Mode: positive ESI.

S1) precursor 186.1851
strong (>30%): 116.1072 [C6H14NO+ loss of C5H10] 186.1851 [C11H24NO+ precursor]
medium (5-30%): 83.0861 [C6H11+] 118.9676 119.9753 163.9424
weak (<5%): 88.0220 88.0771 90.9491 95.0860 [C7H11+ loss of C4H13NO] 97.1017 [C7H13+ loss of C4H11NO] 105.9351 107.0861 111.0819 116.9518 117.1106 117.9598 123.9455 125.1327 [C9H17+ loss of C2H7NO] 128.9509 134.9639 135.9469 135.9717 146.9612 149.1325 163.9673 167.1453 181.9507
ID: C11H24NO+; most likely C11H23NO as [M+H]+. No structure assigned. It comes off at 294 s.
Candidates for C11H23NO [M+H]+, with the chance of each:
  N-pentylhexanamide, CCCCCNC(=O)CCCCC (0.10)
  something else (0.90)

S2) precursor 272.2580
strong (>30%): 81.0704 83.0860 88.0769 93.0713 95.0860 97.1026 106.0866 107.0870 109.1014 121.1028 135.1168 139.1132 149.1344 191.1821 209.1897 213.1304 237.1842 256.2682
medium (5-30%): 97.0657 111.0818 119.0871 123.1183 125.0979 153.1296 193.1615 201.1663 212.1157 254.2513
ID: The ion is C16H34NO2+. It comes off at 295 s.

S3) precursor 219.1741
strong (>30%): 219.1741 [C15H23O+ precursor]
medium (5-30%): 203.1428 [C14H19O+ loss of CH4]
weak (<5%): 81.0710 90.9770 95.0869 105.0339 [C7H5O+] 109.1026 113.9652 119.0871 121.1014 [C9H13+ loss of C6H10O] 123.0252 133.1029 135.0820 135.1178 147.1179 [C11H15+ loss of C4H8O] 161.0969 [C11H13O+ loss of C4H10] 161.1342 163.0774 171.0148 175.1504 201.1667 204.1464
ID: Ion formula probably C15H23O+. This spectrum alone may not be enough to confirm it. It comes off at 296 s.
Candidates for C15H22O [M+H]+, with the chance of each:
  3,5-Di-tert-butylbenzaldehyde, CC(C)(C)c1cc(C=O)cc(C(C)(C)C)c1 (0.22)
  something else (0.78)

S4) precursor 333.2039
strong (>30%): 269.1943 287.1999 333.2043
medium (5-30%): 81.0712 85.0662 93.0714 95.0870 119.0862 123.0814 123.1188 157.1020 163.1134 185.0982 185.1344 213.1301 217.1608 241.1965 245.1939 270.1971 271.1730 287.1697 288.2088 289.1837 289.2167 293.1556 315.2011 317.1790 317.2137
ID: Ion formula probably C18H30NaO4+. This spectrum alone may not be enough to confirm it. It comes off at 297 s.

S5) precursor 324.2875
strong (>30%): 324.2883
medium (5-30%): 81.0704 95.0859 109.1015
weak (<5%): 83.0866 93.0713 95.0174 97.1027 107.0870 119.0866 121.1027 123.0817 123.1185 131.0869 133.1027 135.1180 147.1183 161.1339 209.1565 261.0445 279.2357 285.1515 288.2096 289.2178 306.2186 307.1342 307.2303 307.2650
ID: Ion formula probably C18H39NNaO2+. Another ion of the same compound would help confirm this. It comes off at 298 s.

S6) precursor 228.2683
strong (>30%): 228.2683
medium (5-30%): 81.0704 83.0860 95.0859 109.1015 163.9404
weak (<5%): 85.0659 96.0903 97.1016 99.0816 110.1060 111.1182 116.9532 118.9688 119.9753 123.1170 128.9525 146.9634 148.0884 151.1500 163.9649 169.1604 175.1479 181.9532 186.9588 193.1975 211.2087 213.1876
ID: The ion is C15H34N+. It comes off at 298 s.

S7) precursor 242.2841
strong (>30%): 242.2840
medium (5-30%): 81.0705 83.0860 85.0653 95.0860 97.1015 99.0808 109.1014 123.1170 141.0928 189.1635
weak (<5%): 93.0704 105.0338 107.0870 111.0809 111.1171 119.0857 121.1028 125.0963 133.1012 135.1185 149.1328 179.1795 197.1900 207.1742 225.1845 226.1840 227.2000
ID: Ion formula probably C16H36N+. It comes off at 298 s.

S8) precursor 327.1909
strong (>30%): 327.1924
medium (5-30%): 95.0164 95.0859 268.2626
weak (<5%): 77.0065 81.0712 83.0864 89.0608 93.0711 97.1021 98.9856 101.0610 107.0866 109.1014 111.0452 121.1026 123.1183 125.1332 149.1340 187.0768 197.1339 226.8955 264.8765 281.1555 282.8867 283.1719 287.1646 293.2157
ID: By mass alone: 125.1332 C9H17+, 109.1014 C8H13+, 95.0859 C7H11+. No confident formula. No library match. It comes off at 299 s.

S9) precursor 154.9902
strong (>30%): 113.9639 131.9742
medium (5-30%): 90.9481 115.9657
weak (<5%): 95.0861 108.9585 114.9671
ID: Reads as inorganic or metal-containing ion. It comes off at 300 s.

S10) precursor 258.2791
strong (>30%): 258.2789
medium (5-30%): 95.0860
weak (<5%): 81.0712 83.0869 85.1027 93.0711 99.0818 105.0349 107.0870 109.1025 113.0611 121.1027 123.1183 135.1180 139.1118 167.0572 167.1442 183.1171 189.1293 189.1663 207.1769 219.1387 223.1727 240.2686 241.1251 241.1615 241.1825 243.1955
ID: The ion is C16H36NO+. It comes off at 300 s.

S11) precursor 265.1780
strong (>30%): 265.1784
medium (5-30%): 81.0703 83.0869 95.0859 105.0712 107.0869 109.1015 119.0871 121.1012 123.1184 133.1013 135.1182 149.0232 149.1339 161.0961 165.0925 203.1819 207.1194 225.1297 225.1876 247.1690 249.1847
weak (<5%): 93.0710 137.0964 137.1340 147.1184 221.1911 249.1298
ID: Ion formula probably C14H26NaO3+. Another ion of the same compound would help confirm this. It comes off at 300 s.

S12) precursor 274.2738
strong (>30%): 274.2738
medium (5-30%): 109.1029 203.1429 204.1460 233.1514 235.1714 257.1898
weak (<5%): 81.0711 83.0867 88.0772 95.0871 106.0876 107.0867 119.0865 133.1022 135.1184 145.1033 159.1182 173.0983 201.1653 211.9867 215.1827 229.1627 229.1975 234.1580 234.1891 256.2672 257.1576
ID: Ion formula probably C16H36NO2+. It comes off at 301 s.

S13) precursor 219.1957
strong (>30%): 89.0602 101.0965 [C6H13O+]
medium (5-30%): 83.0862 [C6H11+] 90.0644 95.0869 105.0351 107.0706 [C4H11O3+] 113.9649 119.0871 121.1028 123.0257 145.1241 161.0977 161.1324 163.1332 [C8H19O3+ loss of C4H8] 171.0167 175.1498 201.1302 201.1673 203.1105 203.1464
weak (<5%): 81.0709 [C6H9+] 105.0714 107.0871 133.1020 159.1178 179.0871 205.1616
ID: Ion formula probably C12H27O3+. This spectrum alone may not be enough to confirm it. It comes off at 302 s.

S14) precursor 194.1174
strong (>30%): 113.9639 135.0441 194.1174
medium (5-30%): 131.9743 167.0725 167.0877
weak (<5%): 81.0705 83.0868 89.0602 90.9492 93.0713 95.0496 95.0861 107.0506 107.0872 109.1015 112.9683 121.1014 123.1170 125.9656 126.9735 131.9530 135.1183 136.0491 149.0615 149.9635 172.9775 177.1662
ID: The ion is C11H16NO2+. A better scan would help confirm this. It comes off at 302 s.

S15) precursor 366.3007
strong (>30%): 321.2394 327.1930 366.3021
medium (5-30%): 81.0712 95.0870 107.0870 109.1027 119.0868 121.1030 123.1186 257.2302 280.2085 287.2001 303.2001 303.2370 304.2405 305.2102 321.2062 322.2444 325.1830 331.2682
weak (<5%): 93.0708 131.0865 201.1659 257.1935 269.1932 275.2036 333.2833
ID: Ion formula probably C22H40NO3+. A better scan would help confirm this. It comes off at 304 s.

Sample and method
Acquired on: Q Exactive
Preparation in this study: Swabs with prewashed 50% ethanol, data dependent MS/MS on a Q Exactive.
Run type: pooled QC
Dataset: MS Group 4 Person 4.1 through 4.4
Accession: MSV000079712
